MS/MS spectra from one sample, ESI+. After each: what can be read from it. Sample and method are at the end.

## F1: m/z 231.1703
  231.169/87 C11H23N2O3+ (precursor)
  147.078/22
  132.102/54 C6H14NO2+ loss of C5H9NO
  129.067/23
  114.091/37
  86.097/146 C5H12N+
  72.081/999 C4H10N+
  69.070/30
  56.050/30
  55.054/173 C4H7+
  44.050/82 C2H6N+
  43.054/30
-> [M+H]+ of C11H22N2O3; a weak lead is Valylleucine, CC(C)CC(NC(=O)C(N)C(C)C)C(=O)O or something close to it. Class: Carboxylic acids and derivatives. Confidence 0.58.
Possible structures for C11H22N2O3 [M+H]+ (probability): Valylleucine, CC(C)CC(NC(=O)C(N)C(C)C)C(=O)O (58%); ValylIsoleucine, CCC(C)C(NC(=O)C(N)C(C)C)C(=O)O (4%); something else (38%)

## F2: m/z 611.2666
  611.266/200 C26H47N2O10S2+ (precursor)
  594.241/175 C26H44NO10S2+ loss of NH3
  531.308/260 C26H47N2O7S+ loss of SO3
  514.293/168
  514.282/243 C26H44NO7S+ loss of H3NO3S
  496.277/459 C23H46NO6S2+
  478.264/999 C22H40NO10+
  353.248/292 C24H33O2+
  335.237/100
  145.100/78 C11H13+
  135.081/82
  133.103/90
  126.022/137 C2H8NO3S+
  112.096/122
-> Likely formula C26H43NO10S2 ([M+NH4]+, ion C26H47N2O10S2+). Confidence 0.72.
Possible structures for C26H43NO10S2 [M+NH4]+ (probability): Taurocholenate sulfate, CC(C=CC(=O)NCCS(=O)(=O)O)C1CCC2C3C(O)CC4CC(OS(=O)(=O)O)CCC4(C)C3CC(O)C12C (32%); CC(CCC(=O)NCCS(=O)(=O)O)C1CCC2C3C(O)C=C4CC(OS(=O)(=O)O)CCC4(C)C3CC(O)C12C (7%); something else (61%)

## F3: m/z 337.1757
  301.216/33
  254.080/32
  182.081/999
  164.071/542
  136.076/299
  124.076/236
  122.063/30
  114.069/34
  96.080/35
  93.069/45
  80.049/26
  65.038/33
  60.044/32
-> Formula candidates: C17H25N2O5+ (score 0.64, explains 66%). The first would be C17H24N2O5 as [M+H]+. If C17H25N2O5+: fragments: 182.081 C9H12NO3+, 164.071 C9H10NO2+, 136.076 C8H10NO+, 124.076 C7H10NO+.

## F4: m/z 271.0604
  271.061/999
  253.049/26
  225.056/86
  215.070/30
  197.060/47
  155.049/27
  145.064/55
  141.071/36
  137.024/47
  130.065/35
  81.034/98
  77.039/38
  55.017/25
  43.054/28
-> Losses from the precursor: H2O to 253.049, CH2O2 to 225.056, C2H2O3 to 197.060. By mass alone: 81.034 C5H5O+, 77.039 C6H5+, 43.054 C3H7+.

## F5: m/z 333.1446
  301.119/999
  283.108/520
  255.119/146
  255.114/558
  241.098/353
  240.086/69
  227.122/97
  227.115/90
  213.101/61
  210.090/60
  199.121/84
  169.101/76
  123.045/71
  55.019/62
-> Likely formula C17H20N2O5 ([M+H]+, ion C17H21N2O5+).

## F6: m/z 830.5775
  830.580/346 C48H80NO10+ (precursor)
  814.576/26
  813.554/460
  424.307/999 C24H42NO5+
  407.281/53
  406.313/29
  389.269/609 C24H37O4+
  371.258/267 C24H35O3+
  353.247/603 C24H33O2+
  335.237/131 C24H31O+
  317.226/29
  253.157/23
  245.151/32
  201.163/41
-> Tentatively 7-Ketodeoxycholic acid, CC(CCC(=O)O)C1CCC2C3C(=O)CC4CC(O)CCC4(C)C3CC(O)C12C (C24H38O5, [2M+NH4]+). Another ion of the same compound would help confirm this. Confidence 0.61.

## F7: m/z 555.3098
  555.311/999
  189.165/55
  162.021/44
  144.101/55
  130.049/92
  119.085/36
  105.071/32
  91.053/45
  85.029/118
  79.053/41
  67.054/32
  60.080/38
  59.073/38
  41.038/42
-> By mass alone: 119.085 C9H11+, 85.029 C4H5O2+, 67.054 C5H7+, 41.038 C3H5+. Often a marker: 85.029 (the acylcarnitine marker); isomers are possible.

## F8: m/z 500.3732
  500.372/668 C31H50NO4+ (precursor)
  482.336/39
  251.142/26
  128.071/999 C6H10NO2+
  100.076/182 C5H10NO+
-> Tentative composition C31H50NO4+. Confidence 0.65.

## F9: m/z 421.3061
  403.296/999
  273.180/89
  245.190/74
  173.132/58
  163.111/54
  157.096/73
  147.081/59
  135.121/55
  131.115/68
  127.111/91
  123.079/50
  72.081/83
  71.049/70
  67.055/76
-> Formula candidates: C24H41N2O4+ (score 0.96, explains 57%). The first would be C24H40N2O4 as [M+H]+. If C24H41N2O4+: peaks explained: 403.296 C24H39N2O3+, 273.180 C13H25N2O4+, 245.190 C17H25O+, 173.132 C13H17+, 157.096 C7H13N2O2+, 147.081 C10H11O+, 127.111 C8H15O+, 72.081 C4H10N+, 71.049 C4H7O+, 67.055 C5H7+. Losses from the precursor: H2O to 403.296.

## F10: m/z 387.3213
  387.321/475 C21H43N2O4+ (precursor)
  369.313/284
  369.305/58
  352.282/49
  351.301/83 C21H39N2O2+ loss of 2 H2O
  159.075/43 C6H11N2O3+
  135.079/32
  133.099/44
  116.071/106 C5H10NO2+
  116.070/32
  115.087/999 C5H11N2O+
  97.077/38
  70.065/643 C4H8N+
  43.053/35
-> [M+H]+ of C21H42N2O4; a weak lead is 3-hydroxyhexadecanoyl ornithine, CCCCCCCCCCCCCC(O)CC(=O)NC(CCCN)C(=O)O or something close to it. Class: Carboxylic acids and derivatives. Confidence 0.54.
Possible structures for C21H42N2O4 [M+H]+ (probability): 3-hydroxyhexadecanoyl ornithine, CCCCCCCCCCCCCC(O)CC(=O)NC(CCCN)C(=O)O (54%); something else (46%)

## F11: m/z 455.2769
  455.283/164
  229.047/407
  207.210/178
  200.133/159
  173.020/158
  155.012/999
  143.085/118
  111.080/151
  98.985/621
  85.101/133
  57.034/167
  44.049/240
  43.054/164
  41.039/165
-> By mass alone: 143.085 C11H11+, 85.101 C6H13+, 44.049 C2H6N+, 43.054 C3H7+.

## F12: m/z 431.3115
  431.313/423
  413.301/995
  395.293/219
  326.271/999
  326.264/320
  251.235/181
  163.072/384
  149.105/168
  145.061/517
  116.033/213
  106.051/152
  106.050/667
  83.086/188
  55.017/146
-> Formula candidates: C22H43N2O6+ (score 0.63, explains 24%). The first would be C22H42N2O6 as [M+H]+. If C22H43N2O6+: assigned ions: 413.301 C22H41N2O5+, 163.072 C5H11N2O4+, 145.061 C5H9N2O3+, 106.050 C3H8NO3+, 83.086 C6H11+, 55.017 C3H3O+. Losses from the precursor: H2O to 413.301.

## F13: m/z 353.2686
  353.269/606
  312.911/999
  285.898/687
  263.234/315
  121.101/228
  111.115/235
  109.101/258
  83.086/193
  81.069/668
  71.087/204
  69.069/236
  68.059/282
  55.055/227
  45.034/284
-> Tentative composition C21H37O4+.

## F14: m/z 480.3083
  480.310/385 C23H47NO7P+ (precursor)
  471.816/52
  462.299/150 C23H45NO6P+ loss of H2O
  339.299/58
  339.291/124
  339.286/249
  297.083/39
  133.085/44 C6H13O3+
  109.100/69 C8H13+
  103.065/41
  89.060/68 C4H9O2+
  62.060/284 C2H8NO+
  45.033/314 C2H5O+
  44.049/999 C2H6N+
-> Tentatively the lipid LPE 18:1 (C23H46NO7P, [M+H]+). Confidence 0.64.

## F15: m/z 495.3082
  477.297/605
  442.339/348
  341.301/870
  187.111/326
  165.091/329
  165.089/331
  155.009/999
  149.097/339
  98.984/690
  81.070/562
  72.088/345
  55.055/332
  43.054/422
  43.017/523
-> Tentative composition C24H48O8P+. Another ion of the same compound would help confirm this.

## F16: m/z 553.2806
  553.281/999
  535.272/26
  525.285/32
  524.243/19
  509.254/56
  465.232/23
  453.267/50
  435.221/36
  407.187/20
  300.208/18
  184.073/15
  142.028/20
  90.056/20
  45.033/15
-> Losses from the precursor: CO to 525.285. By mass alone: 45.033 C2H5O+.

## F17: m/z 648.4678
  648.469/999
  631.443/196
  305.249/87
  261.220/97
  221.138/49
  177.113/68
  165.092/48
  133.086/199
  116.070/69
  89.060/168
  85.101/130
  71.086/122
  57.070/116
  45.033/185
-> By mass alone: 133.086 C6H13O3+, 116.070 C5H10NO2+, 89.060 C4H9O2+, 85.101 C6H13+, 71.086 C5H11+, 57.070 C4H9+, 45.033 C2H5O+. Often a marker: 133.086 (polyethylene glycol unit), 89.060 (polyethylene glycol unit); isomers are possible.

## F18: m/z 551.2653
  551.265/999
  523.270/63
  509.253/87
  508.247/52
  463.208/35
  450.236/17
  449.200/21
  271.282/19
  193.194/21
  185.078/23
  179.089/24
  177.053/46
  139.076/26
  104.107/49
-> Losses from the precursor: CO to 523.270. By mass alone: 139.076 C8H11O2+, 104.107 C5H14NO+. Often a marker: 104.107 (choline); isomers are possible.

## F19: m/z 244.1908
  163.147/374 C12H19+ loss of CH7NO3
  142.121/448
  129.069/396
  107.084/374
  97.101/395 C7H13+
  97.065/391 C6H9O+
  95.086/999 C7H11+
  93.071/463 C7H9+
  91.052/440
  83.049/708 C5H7O+
  79.054/867 C6H7+
  55.054/607 C4H7+
  43.054/932 C3H7+
  43.018/452 C2H3O+
-> Likely formula C13H25NO3 ([M+H]+, ion C13H26NO3+). Confidence 0.83.

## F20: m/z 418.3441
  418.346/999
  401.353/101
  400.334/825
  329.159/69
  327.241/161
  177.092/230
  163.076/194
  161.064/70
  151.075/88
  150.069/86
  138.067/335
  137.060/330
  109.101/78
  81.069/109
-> Formula candidates: C23H49NO3P+ (score 0.17, explains 49%). Losses from the precursor: H2O to 400.334. By mass alone: 137.060 C8H9O2+.

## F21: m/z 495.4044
  477.393/999 C30H53O4+ loss of H2O
  445.368/104 C29H49O3+ loss of CH6O2
  399.355/47
  373.306/78
  283.263/95 C18H35O2+
  239.206/57
  239.152/61
  211.244/48
  167.071/70
  139.074/224 C8H11O2+
  127.149/87
  127.074/137
  93.069/69 C7H9+
  57.071/89
-> Likely formula C30H54O5 ([M+H]+, ion C30H55O5+). This scan alone may not settle the call. Confidence 0.80.

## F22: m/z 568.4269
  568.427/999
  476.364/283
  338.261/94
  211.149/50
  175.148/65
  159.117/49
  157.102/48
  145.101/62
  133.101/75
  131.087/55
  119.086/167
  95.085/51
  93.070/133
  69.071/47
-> By mass alone: 159.117 C12H15+, 157.102 C12H13+, 133.101 C10H13+, 119.086 C9H11+, 95.085 C7H11+, 93.070 C7H9+.

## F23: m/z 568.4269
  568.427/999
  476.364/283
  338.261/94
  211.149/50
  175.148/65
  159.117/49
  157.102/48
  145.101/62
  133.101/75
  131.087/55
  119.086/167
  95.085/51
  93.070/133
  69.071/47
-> By mass alone: 159.117 C12H15+, 157.102 C12H13+, 133.101 C10H13+, 119.086 C9H11+, 95.085 C7H11+, 93.070 C7H9+.
